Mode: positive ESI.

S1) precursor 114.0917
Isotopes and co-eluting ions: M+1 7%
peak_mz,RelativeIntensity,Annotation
55.019,2,C3H3O+ (loss of C3H9N)
55.055,4,C4H7+ (loss of C2H5NO)
56.050,4,C3H6N+ (loss of C3H6O)
58.066,3,C3H8N+ (loss of C3H4O)
68.050,3,C4H6N+ (loss of C2H6O)
69.071,11,C5H9+ (loss of CH3NO)
70.066,6,C4H8N+ (loss of C2H4O)
72.082,16,C4H10N+ (loss of C2H2O)
72.938,27,
73.077,3,
79.055,16,C6H7+ (loss of H2O + NH3)
90.948,13,
91.058,3,
96.081,12,C6H10N+ (loss of H2O)
97.065,3,C6H9O+ (loss of NH3)
97.077,3,
98.061,2,C5H8NO+ (loss of CH4)
114.092,100,precursor
Interpretation: The ion is C6H12NO+. tR 798 s. Collision energy 55.

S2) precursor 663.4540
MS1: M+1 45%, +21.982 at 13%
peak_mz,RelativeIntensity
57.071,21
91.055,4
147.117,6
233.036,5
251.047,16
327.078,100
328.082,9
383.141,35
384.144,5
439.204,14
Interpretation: Ion C42H64O4P+, likely [M+H]+ of C42H63O4P; structure open. tR 795 s. Collision energy 55.

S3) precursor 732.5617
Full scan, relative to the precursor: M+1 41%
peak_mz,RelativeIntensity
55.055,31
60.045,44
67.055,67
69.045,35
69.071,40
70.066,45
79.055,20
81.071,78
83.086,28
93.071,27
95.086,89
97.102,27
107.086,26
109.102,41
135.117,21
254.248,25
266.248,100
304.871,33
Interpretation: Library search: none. Formula: undetermined. Low-mass fragments fit 135.117 C10H15+, 109.102 C8H13+, 107.086 C8H11+, 97.102 C7H13+, 95.086 C7H11+, 93.071 C7H9+, 83.086 C6H11+, 81.071 C6H9+, 79.055 C6H7+, 70.066 C4H8N+, 69.071 C5H9+, 69.045 C3H5N2+, 67.055 C5H7+. tR 794 s. Collision energy 55.

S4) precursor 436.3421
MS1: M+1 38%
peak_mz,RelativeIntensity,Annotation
60.992,16,CHO3+
61.044,15,
80.902,14,
130.966,12,
143.016,26,
149.024,100,C8H5O3+
178.078,19,C14H10+•
179.086,46,C14H11+
211.956,15,
253.799,15,
294.280,21,C19H36NO+
302.271,13,C17H36NO3+
354.907,13,
361.034,13,
364.330,13,
Interpretation: Best ion formula, uncertain: C26H46NO4+. Class: Benzene and substituted derivatives. tR 798 s. Collision energy 55.

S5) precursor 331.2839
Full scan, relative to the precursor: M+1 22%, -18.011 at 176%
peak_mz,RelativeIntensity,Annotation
57.071,100,C4H9+
67.055,32,C5H7+
68.898,33,
71.086,68,C5H11+
81.071,69,C6H9+
93.071,51,C7H9+
94.865,29,
95.086,98,C7H11+
109.045,31,
133.102,44,C10H13+
253.833,31,
Interpretation: Best ion formula, uncertain: C19H39O4+. tR 796 s. Collision energy 55.

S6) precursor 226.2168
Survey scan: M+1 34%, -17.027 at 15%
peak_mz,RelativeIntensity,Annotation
55.055,100,C4H7+
56.050,40,C3H6N+
57.071,50,C4H9+
67.055,85,C5H7+
68.050,28,C4H6N+
69.071,89,C5H9+
79.055,80,C6H7+
81.071,89,C6H9+
82.066,30,C5H8N+
83.050,46,C5H7O+
83.086,37,C6H11+
86.061,26,C4H8NO+
93.071,72,C7H9+
95.086,94,C7H11+
107.086,47,C8H11+
109.102,28,C8H13+
134.097,50,
208.206,24,
Interpretation: Ion C14H28NO+, likely [M+H]+ of C14H27NO; structure open. tR 798 s. Collision energy 55.

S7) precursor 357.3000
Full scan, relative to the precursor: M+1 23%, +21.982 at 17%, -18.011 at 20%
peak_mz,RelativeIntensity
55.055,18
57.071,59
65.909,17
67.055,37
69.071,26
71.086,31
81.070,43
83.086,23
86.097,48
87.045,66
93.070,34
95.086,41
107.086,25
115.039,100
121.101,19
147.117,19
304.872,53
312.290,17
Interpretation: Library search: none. Formula: undetermined. Low-mass fragments fit 147.117 C11H15+, 121.101 C9H13+, 115.039 C5H7O3+, 107.086 C8H11+, 95.086 C7H11+, 93.070 C7H9+, 87.045 C4H7O2+, 86.097 C5H12N+, 83.086 C6H11+, 81.070 C6H9+, 71.086 C5H11+, 69.071 C5H9+, 67.055 C5H7+, 55.055 C4H7+. tR 802 s. Collision energy 55.

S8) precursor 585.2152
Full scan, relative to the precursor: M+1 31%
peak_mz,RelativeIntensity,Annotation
57.071,42,C4H9+
81.071,38,C6H9+
93.071,22,C7H9+
95.086,20,C7H11+
105.070,18,C8H9+
121.080,17,
135.117,18,C10H15+
178.078,48,C14H10+•
179.086,100,C14H11+
181.783,15,
204.162,54,C13H20N2+•
210.112,16,
288.287,22,
304.868,54,
376.329,15,
495.924,19,
547.248,16,
Interpretation: Ion C35H34KN2O4+, likely [M+K]+ of C35H34N2O4; structure open. Another ion of the same compound would help confirm this. tR 799 s. Collision energy 55.

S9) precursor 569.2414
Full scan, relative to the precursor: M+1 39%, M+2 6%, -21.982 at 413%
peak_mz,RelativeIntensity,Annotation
55.055,25,C4H7+
57.071,15,C4H9+
60.045,21,C2H6NO+
67.055,27,C5H7+
69.071,19,C5H9+
70.066,18,C4H8N+
79.055,20,C6H7+
81.070,47,C6H9+
83.086,15,C6H11+
93.070,14,C7H9+
95.086,54,C7H11+
102.092,22,C5H12NO+
109.102,19,C8H13+
178.078,54,C14H10+•
179.086,100,C14H11+
240.983,26,
254.963,27,
256.978,18,
Interpretation: Ion C35H34N2NaO4+, likely [M+Na]+ of C35H34N2O4; structure open. Another ion of the same compound would help confirm this. tR 799 s. Collision energy 55.

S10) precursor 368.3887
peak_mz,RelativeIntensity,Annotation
55.055,13,C4H7+
57.071,48,C4H9+
69.070,18,C5H9+
71.086,20,C5H11+
86.097,16,C5H12N+
88.076,27,C4H10NO+
95.086,18,C7H11+
102.092,14,C5H12NO+
110.060,13,
130.159,100,C8H20N+
131.086,18,
179.086,30,
206.939,23,
246.018,13,
256.264,33,C16H34NO+
304.879,17,
312.326,67,
368.389,97,precursor
Interpretation: Best ion formula, uncertain: C24H50NO+. The spectrum may be mixed. tR 800 s. Collision energy 55.
Candidates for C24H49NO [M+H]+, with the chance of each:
  N-octylhexadecanamide, CCCCCCCCCCCCCCCC(=O)NCCCCCCCC: 0.05
  14-methyl-N-octylpentadecanamide, CCCCCCCCNC(=O)CCCCCCCCCCCCC(C)C: 0.04
  N-butylicosanamide, CCCCCCCCCCCCCCCCCCCC(=O)NCCCC: 0.04
  not listed: 0.87

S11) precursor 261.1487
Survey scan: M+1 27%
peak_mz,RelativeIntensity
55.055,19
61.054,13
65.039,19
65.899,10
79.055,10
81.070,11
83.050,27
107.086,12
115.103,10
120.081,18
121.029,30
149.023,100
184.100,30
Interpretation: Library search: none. Formula: undetermined. Low-mass fragments fit 121.029 C7H5O2+, 107.086 C8H11+, 83.050 C5H7O+, 81.070 C6H9+, 79.055 C6H7+, 65.039 C5H5+. tR 801 s. Collision energy 55.

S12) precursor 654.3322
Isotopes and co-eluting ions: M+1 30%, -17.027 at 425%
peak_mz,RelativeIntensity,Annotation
57.071,41,C4H9+
83.050,84,C5H7O+
91.055,13,C7H7+
105.070,10,C8H9+
119.086,21,C9H11+
141.070,25,C11H9+
147.117,72,C11H15+
151.016,13,C4H8O4P+
159.081,14,C11H11O+
175.016,22,C6H8O4P+
178.078,10,
179.086,20,C14H11+
227.047,13,C10H12O4P+
239.047,14,C11H12O4P+
304.868,30,
337.024,100,
393.086,19,
469.118,8,C21H27O8P2+
Interpretation: Ion C33H54NO8P2+, likely [M+NH4]+ of C33H50O8P2; structure open. tR 795 s. Collision energy 55.
Candidates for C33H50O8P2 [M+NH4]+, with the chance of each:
  CC(C)(C)c1ccc(OP2(=O)OCC3(CO2)COP(=O)(Oc2ccc(C(C)(C)C)cc2C(C)(C)C)OC3)c(C(C)(C)C)c1: 0.41
  not listed: 0.59

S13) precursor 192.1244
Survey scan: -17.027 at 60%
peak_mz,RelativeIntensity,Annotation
91.055,38,
105.070,95,
107.061,34,C6H7N2+ (loss of C3H7N3)
107.086,38,
109.076,43,C6H9N2+ (loss of C3H5N3)
109.102,40,
110.072,82,C5H8N3+ (loss of C4H6N2)
111.079,64,
122.072,39,C6H8N3+ (loss of C3H6N2)
133.065,63,C7H7N3+•
133.076,52,C8H9N2+ (loss of CH5N3)
134.071,39,C7H8N3+ (loss of C2H6N2)
148.087,36,C8H10N3+ (loss of CH4N2)
150.102,44,C8H12N3+ (loss of CH2N2)
151.098,100,C7H11N4+ (loss of C2H3N)
165.070,82,
169.065,37,
192.125,57,precursor
Interpretation: Best ion formula, uncertain: C9H14N5+. tR 794 s. Collision energy 55.

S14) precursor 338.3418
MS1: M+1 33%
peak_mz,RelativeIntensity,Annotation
55.055,73,C4H7+
57.071,54,C4H9+
67.055,33,C5H7+
69.071,100,C5H9+
71.086,27,C5H11+
79.055,25,C6H7+
81.071,41,C6H9+
83.050,24,C5H7O+
83.086,60,C6H11+
93.070,29,C7H9+
95.086,38,C7H11+
97.065,20,C6H9O+
97.102,43,C7H13+
107.086,18,C8H11+
109.102,15,C8H13+
121.102,15,C9H13+
202.216,18,
202.228,14,
Interpretation: Tentatively the lipid FA 22:1 amide (C22H43NO, [M+H]+). tR 801 s. Collision energy 55.

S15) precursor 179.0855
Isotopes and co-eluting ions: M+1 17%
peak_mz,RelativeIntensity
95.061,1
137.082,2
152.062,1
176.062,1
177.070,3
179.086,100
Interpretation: The ion is C14H11+. Possibly formed in the source. tR 802 s. Collision energy 55.

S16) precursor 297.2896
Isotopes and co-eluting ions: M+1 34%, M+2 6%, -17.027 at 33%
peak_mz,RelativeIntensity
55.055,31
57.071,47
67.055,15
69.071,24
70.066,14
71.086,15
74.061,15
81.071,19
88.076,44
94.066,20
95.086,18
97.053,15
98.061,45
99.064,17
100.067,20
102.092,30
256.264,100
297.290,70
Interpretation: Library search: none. Formula: undetermined. Low-mass fragments fit 102.092 C5H12NO+, 98.061 C5H8NO+, 95.086 C7H11+, 94.066 C6H8N+, 88.076 C4H10NO+, 81.071 C6H9+, 74.061 C3H8NO+, 71.086 C5H11+, 70.066 C4H8N+, 69.071 C5H9+, 67.055 C5H7+. tR 797 s. Collision energy 55.

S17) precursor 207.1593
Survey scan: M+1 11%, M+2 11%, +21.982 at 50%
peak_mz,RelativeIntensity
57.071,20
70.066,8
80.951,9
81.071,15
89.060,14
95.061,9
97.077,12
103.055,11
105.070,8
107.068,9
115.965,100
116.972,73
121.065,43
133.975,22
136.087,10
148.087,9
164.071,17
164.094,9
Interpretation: Best ion formula, uncertain: C10H23O4+. The call may need more than this one scan. Some main peaks are unassigned, so the spectrum may be mixed. tR 798 s. Collision energy 55.

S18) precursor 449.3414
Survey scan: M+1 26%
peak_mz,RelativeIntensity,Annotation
55.055,29,C4H7+
57.071,20,C4H9+
69.071,34,C5H9+
71.086,14,C5H11+
81.071,16,C6H9+
83.086,16,C6H11+
95.086,15,C7H11+
105.034,12,C7H5O+
171.081,22,C12H11O+
178.078,56,C14H10+•
179.086,100,C14H11+
180.089,29,
187.076,37,C12H11O2+
211.076,20,C14H11O2+
224.084,12,C15H12O2+•
225.092,35,C15H13O2+
238.099,15,C16H14O2+•
304.875,44,
Interpretation: Ion C31H45O2+, likely [M+H]+ of C31H44O2; structure open. Class: Prenol lipids. tR 797 s. Collision energy 55.
Candidates, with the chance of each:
  CC(=CCC1=C(C)C(=O)c2ccccc2C1=O)CCC=C(C)CCCC(C)CCCC(C)C as [M+H]+: 0.19
  Phytonadione epoxide, (E,2S,3R)-, CC(=CCC12OC1(C)C(=O)c1ccccc1C2=O)CCCC(C)CCCC(C)CCCC(C)C as [M+H-H2O]+: 0.06
  C#CC(C)(CCCC(C)CCCC(C)CCCC(C)C)C1=C(C)C(=O)c2ccccc2C1=O as [M+H]+: 0.04
  not listed: 0.71

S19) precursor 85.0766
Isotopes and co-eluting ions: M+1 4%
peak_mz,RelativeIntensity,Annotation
56.050,9,C3H6N+ (loss of CH3N)
57.046,12,C2H5N2+ (loss of C2H4)
57.054,6,
58.030,4,
58.066,30,C3H8N+ (loss of HCN)
68.050,30,C4H6N+ (loss of NH3)
85.077,100,precursor
Interpretation: Ion C4H9N2+, likely [M+H]+ of C4H8N2; structure open. tR 797 s. Collision energy 55.

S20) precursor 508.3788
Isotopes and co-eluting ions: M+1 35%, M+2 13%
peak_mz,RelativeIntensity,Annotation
57.071,4,C4H9+
178.078,46,C14H10+•
179.086,100,C14H11+
180.089,8,
268.300,4,
Interpretation: Best ion formula, uncertain: C33H50NO3+. tR 803 s. Collision energy 55.

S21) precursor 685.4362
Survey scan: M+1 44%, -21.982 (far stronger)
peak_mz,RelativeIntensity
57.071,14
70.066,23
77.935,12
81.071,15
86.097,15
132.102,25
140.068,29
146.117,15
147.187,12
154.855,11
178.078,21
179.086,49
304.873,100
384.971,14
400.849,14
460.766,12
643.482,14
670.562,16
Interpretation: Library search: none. Formula: undetermined. Low-mass fragments fit 132.102 C6H14NO2+, 86.097 C5H12N+, 81.071 C6H9+, 70.066 C4H8N+. tR 794 s. Collision energy 55.

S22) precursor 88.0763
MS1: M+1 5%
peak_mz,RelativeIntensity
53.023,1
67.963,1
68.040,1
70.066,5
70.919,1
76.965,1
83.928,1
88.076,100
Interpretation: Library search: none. Formula: undetermined. Neutral losses: H2O to 70.066. Low-mass fragments fit 70.066 C4H8N+. tR 796 s. Collision energy 55.

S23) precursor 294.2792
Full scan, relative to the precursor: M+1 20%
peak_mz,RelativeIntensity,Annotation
55.055,14,C4H7+
57.071,10,C4H9+
67.055,9,C5H7+
69.071,9,C5H9+
70.066,8,C4H8N+
81.070,12,C6H9+
83.086,6,C6H11+
94.066,13,C6H8N+
95.050,12,C6H7O+
95.086,10,C7H11+
96.045,5,C5H6NO+
97.053,8,
98.061,32,C5H8NO+
109.065,4,C7H9O+
110.060,4,C6H8NO+
111.068,4,
112.076,7,C6H10NO+
294.279,100,precursor
Interpretation: Ion C19H36NO+, likely [M+H]+ of C19H35NO; structure open. tR 802 s. Collision energy 55.

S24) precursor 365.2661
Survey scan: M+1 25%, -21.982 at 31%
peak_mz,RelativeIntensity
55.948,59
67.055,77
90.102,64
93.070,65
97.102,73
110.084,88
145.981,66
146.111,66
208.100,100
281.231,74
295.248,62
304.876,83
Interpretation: Best ion formula, uncertain: C20H38NaO4+. Another ion of the same compound would help confirm this. Some main peaks are unassigned, so the spectrum may be mixed. tR 796 s. Collision energy 55.

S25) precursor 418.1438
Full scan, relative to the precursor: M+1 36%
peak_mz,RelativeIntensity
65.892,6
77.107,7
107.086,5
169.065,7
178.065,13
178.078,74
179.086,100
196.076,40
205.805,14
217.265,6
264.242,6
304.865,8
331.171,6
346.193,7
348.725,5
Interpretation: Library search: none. Candidate ion formulas, none certain: C20H24N3O5S+ (58% of fragment height). Low-mass fragments fit 107.086 C8H11+. tR 803 s. Collision energy 55.

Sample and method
Sample origin: Bacteroides fragilis
Instrument: Thermo Q-Exactive HF
Strain: ATCC 25285
Method: Fmoc-derivatization-LC-HRMS
Time: 24 h
Material: microbial cells
Treatment: 13C-labelled inulin tracer
Sample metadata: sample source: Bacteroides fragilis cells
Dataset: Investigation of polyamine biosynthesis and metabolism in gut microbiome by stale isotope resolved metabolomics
